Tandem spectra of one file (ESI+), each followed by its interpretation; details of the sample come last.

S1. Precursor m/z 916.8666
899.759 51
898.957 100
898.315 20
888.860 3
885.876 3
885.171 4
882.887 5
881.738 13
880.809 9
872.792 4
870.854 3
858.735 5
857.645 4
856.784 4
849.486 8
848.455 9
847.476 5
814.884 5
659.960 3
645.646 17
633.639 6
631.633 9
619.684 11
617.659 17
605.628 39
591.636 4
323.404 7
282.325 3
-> Ion formula probably C59H114NO5+. This scan alone may not settle the call. Eluted at 30.7 min.

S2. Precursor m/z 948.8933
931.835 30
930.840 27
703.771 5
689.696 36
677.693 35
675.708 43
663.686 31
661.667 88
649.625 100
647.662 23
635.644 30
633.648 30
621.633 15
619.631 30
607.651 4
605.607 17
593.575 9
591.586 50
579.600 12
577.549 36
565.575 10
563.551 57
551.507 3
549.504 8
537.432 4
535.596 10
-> Ion formula probably C60H118NO6+. Eluted at 30.8 min.

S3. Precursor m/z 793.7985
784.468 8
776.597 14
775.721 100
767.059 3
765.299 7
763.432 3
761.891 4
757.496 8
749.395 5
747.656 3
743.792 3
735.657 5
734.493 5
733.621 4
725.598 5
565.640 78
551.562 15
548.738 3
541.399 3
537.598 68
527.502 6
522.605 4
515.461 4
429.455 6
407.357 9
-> Ion formula probably C52H105O4+. This scan alone may not settle the call. Eluted at 30.8 min.

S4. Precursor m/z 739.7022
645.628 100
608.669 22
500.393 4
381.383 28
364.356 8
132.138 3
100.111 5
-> Candidate ion formulas, none certain: C49H91N2O2+ (score 0.44, explains 80%). Fragments with one fitting formula: 100.111 C6H14N+. Eluted at 31.0 min.

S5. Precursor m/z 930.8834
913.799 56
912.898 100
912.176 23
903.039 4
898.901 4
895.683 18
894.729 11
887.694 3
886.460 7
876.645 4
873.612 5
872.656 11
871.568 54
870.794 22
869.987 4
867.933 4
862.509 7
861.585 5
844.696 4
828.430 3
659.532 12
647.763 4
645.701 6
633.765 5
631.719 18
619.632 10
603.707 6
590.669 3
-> Ion formula probably C60H116NO5+. This scan alone may not settle the call. Eluted at 31.0 min.

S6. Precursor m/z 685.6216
403.367 8 C26H47N2O+
401.352 9 C26H45N2O+
386.341 100 C26H44NO+
384.325 62 C26H42NO+
355.298 8 C25H39O+
282.278 3
131.085 4 C10H11+
105.069 11 C8H9+
-> Ion formula probably C44H81N2O3+. Estimated probability 0.67. Eluted at 31.0 min.
Candidates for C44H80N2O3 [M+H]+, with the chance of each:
- CCCCCCCCCCCCCCCCCC(=O)NCc1cccc(CNC(=O)CCCCCCCCCCC(O)CCCCCC)c1, p=0.15
- CCCCCCCCCCCCCCCCCC(=O)NCc1ccc(CNC(=O)CCCCCCCCCCC(O)CCCCCC)cc1 (in silico), p=0.04
- none of these, p=0.81

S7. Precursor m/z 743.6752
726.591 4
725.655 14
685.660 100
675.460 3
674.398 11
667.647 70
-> Ion formula probably C49H88N2NaO+. This scan alone may not settle the call. Estimated probability 0.90. Eluted at 31.1 min.

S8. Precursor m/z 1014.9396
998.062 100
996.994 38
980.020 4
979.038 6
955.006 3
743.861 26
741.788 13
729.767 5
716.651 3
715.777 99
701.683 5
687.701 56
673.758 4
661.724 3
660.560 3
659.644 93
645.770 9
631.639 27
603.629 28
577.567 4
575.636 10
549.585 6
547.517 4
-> Ion formula probably C65H124NO6+. Eluted at 31.2 min.

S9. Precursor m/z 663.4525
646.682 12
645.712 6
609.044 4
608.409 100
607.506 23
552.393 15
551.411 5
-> The ion is C42H64O4P+. This scan alone may not settle the call. Eluted at 31.2 min.

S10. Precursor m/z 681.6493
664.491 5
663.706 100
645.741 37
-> Reads as inorganic or metal-containing ion. Estimated probability 0.80. Eluted at 31.2 min.

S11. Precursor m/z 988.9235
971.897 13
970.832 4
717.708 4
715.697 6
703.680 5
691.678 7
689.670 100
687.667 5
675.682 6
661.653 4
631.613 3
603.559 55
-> Ion formula probably C63H122NO6+. Eluted at 31.4 min.

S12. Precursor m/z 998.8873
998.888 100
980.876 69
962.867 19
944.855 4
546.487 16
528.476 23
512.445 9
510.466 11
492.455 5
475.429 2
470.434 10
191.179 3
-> Mass differences fit H2O to 980.876, 2 H2O to 962.867. Eluted at 31.5 min.

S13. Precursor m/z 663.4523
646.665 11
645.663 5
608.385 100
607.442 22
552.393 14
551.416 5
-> The ion is C42H64O4P+. This scan alone may not settle the call. Much of the strong signal is not assigned to this ion. Eluted at 31.6 min.

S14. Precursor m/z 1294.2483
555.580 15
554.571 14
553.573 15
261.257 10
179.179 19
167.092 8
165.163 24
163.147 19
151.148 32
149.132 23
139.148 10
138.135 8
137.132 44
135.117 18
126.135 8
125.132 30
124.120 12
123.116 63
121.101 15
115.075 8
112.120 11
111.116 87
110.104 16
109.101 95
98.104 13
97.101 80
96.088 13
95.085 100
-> Fragments with one fitting formula: 165.163 C12H21+, 163.147 C12H19+, 151.148 C11H19+, 149.132 C11H17+, 139.148 C10H19+, 137.132 C10H17+, 135.117 C10H15+, 125.132 C9H17+, 123.116 C9H15+, 121.101 C9H13+, 115.075 C6H11O2+, 111.116 C8H15+, 109.101 C8H13+, 97.101 C7H13+, 95.085 C7H11+. Eluted at 31.6 min.

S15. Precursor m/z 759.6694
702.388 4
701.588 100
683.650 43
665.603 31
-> Candidate ion formulas, none certain: C45H91O8+ (score 0.41, explains 87%). Eluted at 31.7 min.

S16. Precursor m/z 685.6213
685.623 3 C44H81N2O3+ (precursor)
667.642 4
403.367 12 C26H47N2O+
401.352 14 C26H45N2O+
386.341 100 C26H44NO+
384.326 67 C26H42NO+
355.299 7 C25H39O+
282.279 3
131.085 3
105.069 7 C8H9+
-> Ion formula probably C44H81N2O3+. Estimated probability 0.67. Eluted at 32.1 min.
Candidates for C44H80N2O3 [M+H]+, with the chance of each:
- CCCCCCCCCCCCCCCCCC(=O)NCc1cccc(CNC(=O)CCCCCCCCCCC(O)CCCCCC)c1, p=0.15
- CCCCCCCCCCCCCCCCCC(=O)NCc1ccc(CNC(=O)CCCCCCCCCCC(O)CCCCCC)cc1 (in silico), p=0.04
- none of these, p=0.81

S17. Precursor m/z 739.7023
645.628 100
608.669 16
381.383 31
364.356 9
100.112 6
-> Candidate ion formulas, none certain: C49H91N2O2+ (score 0.49, explains 80%). Fragments with one fitting formula: 100.112 C6H14N+. Eluted at 32.2 min.

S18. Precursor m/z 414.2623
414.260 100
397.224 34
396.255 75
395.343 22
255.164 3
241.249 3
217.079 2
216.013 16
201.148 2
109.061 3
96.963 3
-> The ion is C25H36NO4+. This scan alone may not settle the call. Eluted at 32.3 min.

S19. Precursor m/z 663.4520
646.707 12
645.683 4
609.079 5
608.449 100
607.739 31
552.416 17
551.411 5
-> The ion is C42H64O4P+. This scan alone may not settle the call. Much of the strong signal is not assigned to this ion. Eluted at 32.3 min.

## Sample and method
Source given for the study: soil microbial community
MS platform: LTQ Orbitrap Velos Pro
Preparation in this study: Soil extracted with MPLEx (chloroform/methanol/water); lipid layer analysed by reversed-phase LC-MS/MS (CSH C18, 34 min gradient) on an LTQ Orbitrap Velos Pro, positive mode, HCD and CID.
Sample: material: arid grassland soil; method: LC-MS/MS positive mode, reversed-phase lipidomics; time: 0 min after wet-up; treatment: dry soil, no rewetting
Dataset: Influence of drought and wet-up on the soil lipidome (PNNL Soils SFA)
Keywords: soil lipidomics, drought, wet-up
